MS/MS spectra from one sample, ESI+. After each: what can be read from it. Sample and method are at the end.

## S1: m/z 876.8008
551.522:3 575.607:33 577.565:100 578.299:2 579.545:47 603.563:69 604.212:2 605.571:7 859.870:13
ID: Composition C55H106NO6+; not identified further. A better scan would help confirm this. tR 28.4 min.

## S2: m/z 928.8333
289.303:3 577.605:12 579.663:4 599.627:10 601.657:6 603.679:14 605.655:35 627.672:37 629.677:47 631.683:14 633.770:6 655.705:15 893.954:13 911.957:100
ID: Best ion formula, uncertain: C59H110NO6+. A better scan would help confirm this. tR 28.4 min.

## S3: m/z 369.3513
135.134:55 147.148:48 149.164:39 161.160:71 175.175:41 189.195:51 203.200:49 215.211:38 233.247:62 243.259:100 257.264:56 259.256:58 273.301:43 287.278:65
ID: Composition C27H45+; not identified further. A better scan would help confirm this. Much of the strong signal is not assigned to this ion. tR 28.5 min.

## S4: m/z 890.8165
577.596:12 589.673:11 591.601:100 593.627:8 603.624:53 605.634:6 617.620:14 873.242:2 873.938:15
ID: Best ion formula, uncertain: C56H108NO6+. Much of the strong signal is not assigned to this ion. tR 28.5 min.

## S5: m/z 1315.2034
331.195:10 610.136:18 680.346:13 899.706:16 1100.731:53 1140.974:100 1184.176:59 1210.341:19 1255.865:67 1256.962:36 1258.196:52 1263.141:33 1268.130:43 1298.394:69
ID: Best ion formula, uncertain: C90H156NO4+. This ion alone may not settle the call. Much of the strong signal is not assigned to this ion. tR 28.6 min.

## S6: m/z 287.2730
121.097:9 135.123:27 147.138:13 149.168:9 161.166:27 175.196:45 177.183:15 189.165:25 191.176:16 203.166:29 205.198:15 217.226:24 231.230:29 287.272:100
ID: No formula scored well. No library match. tR 28.6 min.

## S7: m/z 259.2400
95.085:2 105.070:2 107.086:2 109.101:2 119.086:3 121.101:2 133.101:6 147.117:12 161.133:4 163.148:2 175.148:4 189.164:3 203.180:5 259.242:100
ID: Low-mass fragments fit 109.101 C8H13+, 105.070 C8H9+, 95.085 C7H11+. No formula scored well. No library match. tR 28.6 min.

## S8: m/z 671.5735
109.101:2 135.117:3 147.117:5[C11H15+] 149.133:3 161.133:5[C12H17+] 175.148:3 303.230:100[C18H32NaO2+] 304.233:12 369.352:16[C27H45+] 370.355:3 671.575:86[C45H76NaO2+ (precursor)]
ID: Tentatively the lipid CE 18:2 (C45H76O2, [M+Na]+). tR 28.6 min.

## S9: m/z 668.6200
98.929:7 138.077:6 279.963:7 283.264:100[C18H35O2+] 296.172:7 311.295:93[C20H39O2+] 375.228:7 465.698:7 491.307:7 509.862:7 518.945:7 585.593:8 655.512:7 668.621:66[C41H82NO5+ (precursor)]
ID: Best ion formula, uncertain: C41H82NO5+. tR 28.7 min.

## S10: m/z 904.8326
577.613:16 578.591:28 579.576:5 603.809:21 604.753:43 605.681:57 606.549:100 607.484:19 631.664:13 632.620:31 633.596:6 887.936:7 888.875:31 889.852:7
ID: Best ion formula, uncertain: C57H110NO6+. tR 28.7 min.

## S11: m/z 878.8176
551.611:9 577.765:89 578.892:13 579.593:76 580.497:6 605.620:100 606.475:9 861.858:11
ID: Best ion formula, uncertain: C55H108NO6+. tR 28.7 min.

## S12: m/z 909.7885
599.653:17 603.738:4 605.751:8 625.754:55 627.605:100[C41H80NaO2+] 628.615:11 653.698:20[C47H89+] 654.701:2
ID: Ion C57H106NaO6+, likely [M+Na]+ of C57H106O6; structure open. Likely class: Glycerolipids. A better scan would help confirm this. tR 28.7 min.

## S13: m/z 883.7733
577.563:7 579.589:8[C42H75+] 599.562:94[C37H75O5+] 600.479:7 601.559:78[C40H73O3+] 605.627:9[C41H81O2+] 627.594:100[C39H79O5+] 628.588:8
ID: Ion C55H104NaO6+, likely [M+Na]+ of C55H104O6; structure open. Likely class: Glycerolipids. A better scan would help confirm this. tR 28.7 min.

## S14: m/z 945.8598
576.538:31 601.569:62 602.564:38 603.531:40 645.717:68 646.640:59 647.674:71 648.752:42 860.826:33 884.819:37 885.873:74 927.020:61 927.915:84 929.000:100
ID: Best ion formula, uncertain: C59H113N2O6+. This ion alone may not settle the call. tR 28.8 min.

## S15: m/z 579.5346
95.085:56[C7H11+] 96.089:3 97.101:22[C7H13+] 109.101:41[C8H13+] 111.117:11[C8H15+] 123.117:24[C9H15+] 125.133:4[C9H17+] 137.133:12[C10H17+] 151.149:5[C11H19+] 165.164:3[C12H21+] 221.227:3[C16H29+] 239.238:15[C16H31O+] 267.269:9[C18H35O+] 579.535:100[C37H71O4+ (precursor)]
ID: Best ion formula, uncertain: C37H71O4+. tR 28.8 min.

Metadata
Instrument: LTQ Velos ETD
Study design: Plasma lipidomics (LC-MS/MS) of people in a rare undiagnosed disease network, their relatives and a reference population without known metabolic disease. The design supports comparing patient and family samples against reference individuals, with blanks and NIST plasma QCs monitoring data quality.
Run type: pooled QC
Method: LC-MS/MS lipidomics positive mode
Study: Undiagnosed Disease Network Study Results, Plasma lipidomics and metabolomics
